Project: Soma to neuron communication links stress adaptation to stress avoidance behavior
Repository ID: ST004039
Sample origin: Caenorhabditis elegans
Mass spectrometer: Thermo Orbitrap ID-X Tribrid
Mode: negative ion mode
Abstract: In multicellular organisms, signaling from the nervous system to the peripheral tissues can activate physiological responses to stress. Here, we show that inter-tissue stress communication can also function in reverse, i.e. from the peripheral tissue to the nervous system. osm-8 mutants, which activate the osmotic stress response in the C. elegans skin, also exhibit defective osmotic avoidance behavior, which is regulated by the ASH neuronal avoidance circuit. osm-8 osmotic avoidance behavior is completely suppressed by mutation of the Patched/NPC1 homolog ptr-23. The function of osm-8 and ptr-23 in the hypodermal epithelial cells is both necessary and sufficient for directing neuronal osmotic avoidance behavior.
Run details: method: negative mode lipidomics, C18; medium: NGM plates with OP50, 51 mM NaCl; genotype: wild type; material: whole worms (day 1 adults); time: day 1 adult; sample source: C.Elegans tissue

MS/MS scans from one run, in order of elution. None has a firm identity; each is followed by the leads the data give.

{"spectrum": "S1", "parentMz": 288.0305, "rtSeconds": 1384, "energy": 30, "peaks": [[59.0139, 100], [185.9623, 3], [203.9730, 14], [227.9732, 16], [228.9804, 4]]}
Tentative formulas, best first: C7H15NO7PS- 0.12. The spectrum may be mixed.

{"spectrum": "S2", "parentMz": 301.2170, "rtSeconds": 1384, "energy": 30, "peaks": [[59.0138, 18, "C2H3O2-"], [61.9883, 6], [72.9929, 7], [75.0086, 2], [87.0086, 2], [112.9858, 4], [121.0294, 100, "C7H5O2-"], [122.0327, 3], [198.9413, 3], [301.2169, 30, "precursor"]]}
Ion C20H29O2-, likely [M-H]- of C20H30O2; structure open. This scan alone may not settle the call. (p = 0.70) The spectrum may be mixed.

{"spectrum": "S3", "parentMz": 365.2670, "rtSeconds": 1385, "energy": 30, "peaks": [[59.0138, 11, "C2H3O2-"], [61.9882, 3], [118.9693, 7], [119.9468, 9], [283.2642, 100, "C18H35O2- (loss of C2H3NaO2)"], [306.9687, 3], [365.2666, 16, "precursor"]]}
Best ion formula, uncertain: C20H38NaO4-. This ion alone may not settle the call. (p = 0.73)

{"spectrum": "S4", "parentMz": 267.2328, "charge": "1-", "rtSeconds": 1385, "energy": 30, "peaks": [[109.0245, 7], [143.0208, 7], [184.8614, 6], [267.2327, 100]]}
Best ion formula, uncertain: C17H31O2-. This scan alone may not settle the call.

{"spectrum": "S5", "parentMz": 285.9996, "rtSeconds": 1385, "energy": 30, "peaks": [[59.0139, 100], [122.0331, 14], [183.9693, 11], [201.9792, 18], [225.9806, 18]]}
Tentative formulas, best first: C6H10ClN3O6P- 0.11.

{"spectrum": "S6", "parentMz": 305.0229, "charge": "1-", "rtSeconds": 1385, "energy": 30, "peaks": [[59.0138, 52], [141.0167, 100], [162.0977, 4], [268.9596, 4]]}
Probably not a sample metabolite as such: salt cluster ion, C8H12O8Na3-. This scan alone may not settle the call. (p = 0.94)

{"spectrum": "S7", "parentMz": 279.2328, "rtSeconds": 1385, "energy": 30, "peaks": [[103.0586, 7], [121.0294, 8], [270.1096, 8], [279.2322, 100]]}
Composition C18H31O2-; not identified further. This scan alone may not settle the call.

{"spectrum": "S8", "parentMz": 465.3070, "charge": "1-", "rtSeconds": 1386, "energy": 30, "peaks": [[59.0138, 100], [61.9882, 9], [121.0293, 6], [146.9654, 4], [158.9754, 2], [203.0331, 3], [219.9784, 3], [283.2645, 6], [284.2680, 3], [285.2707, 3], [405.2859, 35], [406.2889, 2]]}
Precursor loses C2H4O2 to 405.2859.

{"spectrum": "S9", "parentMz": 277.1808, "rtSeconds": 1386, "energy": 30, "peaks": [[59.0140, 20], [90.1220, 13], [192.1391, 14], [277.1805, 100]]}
Best ion formula, uncertain: C17H25O3-.

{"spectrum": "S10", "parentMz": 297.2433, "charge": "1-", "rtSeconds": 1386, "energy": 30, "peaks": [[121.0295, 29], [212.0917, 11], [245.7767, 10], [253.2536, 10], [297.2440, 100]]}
Composition C18H33O3-; not identified further. The spectrum may be mixed.

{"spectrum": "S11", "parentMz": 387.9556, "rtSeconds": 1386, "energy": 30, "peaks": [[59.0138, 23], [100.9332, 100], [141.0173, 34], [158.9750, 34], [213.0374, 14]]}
Reads as inorganic or metal-containing ion. This scan alone may not settle the call. (p = 0.78) The spectrum may be mixed.

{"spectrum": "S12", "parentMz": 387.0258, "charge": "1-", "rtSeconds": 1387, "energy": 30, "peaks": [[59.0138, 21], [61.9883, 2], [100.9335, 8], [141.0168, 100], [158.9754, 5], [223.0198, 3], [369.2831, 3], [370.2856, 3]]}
Probably not a sample metabolite as such: salt cluster ion, C10H15O10Na4-. (p = 0.86)

{"spectrum": "S13", "parentMz": 295.2641, "rtSeconds": 1387, "energy": 30, "peaks": [[59.0137, 34, "C2H3O2-"], [268.1872, 17], [295.2652, 100, "precursor"]]}
Best ion formula, uncertain: C19H35O2-. This scan alone may not settle the call. (p = 0.83).
Structure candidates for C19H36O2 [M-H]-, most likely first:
  [(E)-heptadec-8-enyl] acetate, CCCCCCCCC=CCCCCCCCOC(C)=O 4%
  11Z-Heptadecenyl acetate, CCCCCC=CCCCCCCCCCCOC(C)=O 4%
  [(E)-heptadec-12-enyl] acetate, CCCCC=CCCCCCCCCCCCOC(C)=O 3%
  not listed 89%

{"spectrum": "S14", "parentMz": 259.1186, "charge": "1-", "rtSeconds": 1387, "energy": 30, "peaks": [[59.0140, 38, "C2H3O2-"], [94.9257, 31], [121.0296, 100, "C7H5O2-"], [259.1188, 93, "precursor"]]}
Composition C12H19O6-; not identified further. This scan alone may not settle the call. (p = 0.92)

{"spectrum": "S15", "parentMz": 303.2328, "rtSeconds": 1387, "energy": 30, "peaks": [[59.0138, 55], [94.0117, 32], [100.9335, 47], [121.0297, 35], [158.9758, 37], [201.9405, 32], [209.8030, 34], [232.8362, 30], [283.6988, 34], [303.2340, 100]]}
Best ion formula, uncertain: C20H31O2-. Much of the strong signal is not assigned to this ion.
